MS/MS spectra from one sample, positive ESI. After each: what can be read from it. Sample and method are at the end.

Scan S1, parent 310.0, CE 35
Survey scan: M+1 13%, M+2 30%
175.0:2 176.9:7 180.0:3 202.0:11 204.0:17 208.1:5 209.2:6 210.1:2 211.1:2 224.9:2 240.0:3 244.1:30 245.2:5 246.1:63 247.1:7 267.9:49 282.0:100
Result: Reads as inorganic or metal-containing ion. This scan alone may not settle the call. Eluted at 3.3 min.

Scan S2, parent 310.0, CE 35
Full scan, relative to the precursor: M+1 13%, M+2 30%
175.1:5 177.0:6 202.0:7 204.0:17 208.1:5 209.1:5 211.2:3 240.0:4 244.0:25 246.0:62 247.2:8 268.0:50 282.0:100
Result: Reads as inorganic or metal-containing ion. This scan alone may not settle the call. Eluted at 3.8 min.

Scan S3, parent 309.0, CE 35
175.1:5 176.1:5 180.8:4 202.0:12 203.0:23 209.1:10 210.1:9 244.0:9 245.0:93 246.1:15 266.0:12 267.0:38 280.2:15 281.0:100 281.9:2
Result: Reads as siloxane background ion. This scan alone may not settle the call. Eluted at 3.8 min.

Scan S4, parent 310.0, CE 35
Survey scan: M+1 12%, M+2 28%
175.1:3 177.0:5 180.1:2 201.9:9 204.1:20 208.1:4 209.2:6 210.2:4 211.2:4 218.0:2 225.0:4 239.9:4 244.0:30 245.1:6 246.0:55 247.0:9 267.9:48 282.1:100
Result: Reads as inorganic or metal-containing ion. This scan alone may not settle the call. Eluted at 4.9 min.

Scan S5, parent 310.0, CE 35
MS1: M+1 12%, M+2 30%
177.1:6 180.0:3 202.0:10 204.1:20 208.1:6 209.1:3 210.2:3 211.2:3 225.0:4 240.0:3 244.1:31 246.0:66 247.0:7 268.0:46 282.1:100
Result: Reads as inorganic or metal-containing ion. This scan alone may not settle the call. Eluted at 5.7 min.

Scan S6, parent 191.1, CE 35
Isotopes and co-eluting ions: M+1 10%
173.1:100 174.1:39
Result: Ion formula probably C7H15N2O4+. This scan alone may not settle the call. Eluted at 6.3 min.

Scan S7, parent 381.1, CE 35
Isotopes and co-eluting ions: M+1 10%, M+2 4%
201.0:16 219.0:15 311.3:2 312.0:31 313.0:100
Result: Reads as inorganic or metal-containing ion. This scan alone may not settle the call. Eluted at 6.6 min.

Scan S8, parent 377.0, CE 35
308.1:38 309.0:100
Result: Reads as inorganic or metal-containing ion. This scan alone may not settle the call. Eluted at 7.4 min.

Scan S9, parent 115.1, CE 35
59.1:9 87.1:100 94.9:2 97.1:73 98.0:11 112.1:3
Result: Ion formula probably C5H11N2O+. The spectrum may be mixed. Eluted at 7.4 min.

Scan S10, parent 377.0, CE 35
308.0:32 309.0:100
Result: Reads as inorganic or metal-containing ion. This scan alone may not settle the call. Eluted at 7.4 min.

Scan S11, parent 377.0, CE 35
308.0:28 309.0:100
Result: Reads as inorganic or metal-containing ion. This scan alone may not settle the call. Eluted at 7.5 min.

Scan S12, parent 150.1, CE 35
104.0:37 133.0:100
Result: Ion formula probably C5H12NO2S+. This scan alone may not settle the call. Eluted at 7.5 min.

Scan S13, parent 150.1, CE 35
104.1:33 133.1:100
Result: Ion formula probably C5H12NO2S+. This scan alone may not settle the call. Eluted at 7.6 min.

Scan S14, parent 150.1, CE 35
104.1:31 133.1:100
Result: Ion formula probably C5H12NO2S+. This scan alone may not settle the call. Eluted at 7.6 min.

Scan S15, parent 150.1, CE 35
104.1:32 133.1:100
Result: Ion formula probably C5H12NO2S+. This scan alone may not settle the call. Eluted at 7.6 min.

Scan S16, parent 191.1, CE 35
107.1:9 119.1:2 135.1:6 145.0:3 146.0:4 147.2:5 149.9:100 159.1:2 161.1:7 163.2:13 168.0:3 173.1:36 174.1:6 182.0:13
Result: Ion formula probably C7H15N2O2S+. Another ion of the same compound would help confirm this. Eluted at 7.6 min.

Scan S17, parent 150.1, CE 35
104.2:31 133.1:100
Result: Ion formula probably C5H12NO2S+. This scan alone may not settle the call. Eluted at 7.6 min.

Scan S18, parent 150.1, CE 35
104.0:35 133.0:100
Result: Ion formula probably C5H12NO2S+. This scan alone may not settle the call. Eluted at 7.7 min.

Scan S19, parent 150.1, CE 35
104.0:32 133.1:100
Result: Ion formula probably C5H12NO2S+. This scan alone may not settle the call. Eluted at 7.7 min.

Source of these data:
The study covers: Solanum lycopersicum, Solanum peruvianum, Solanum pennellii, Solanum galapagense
Instrument: LTQ-FT (Thermo Fisher Scientific)
Sample: tissue: fruit; organism: Solanum lycopersicum; cultivar: Micro-Tom
Study: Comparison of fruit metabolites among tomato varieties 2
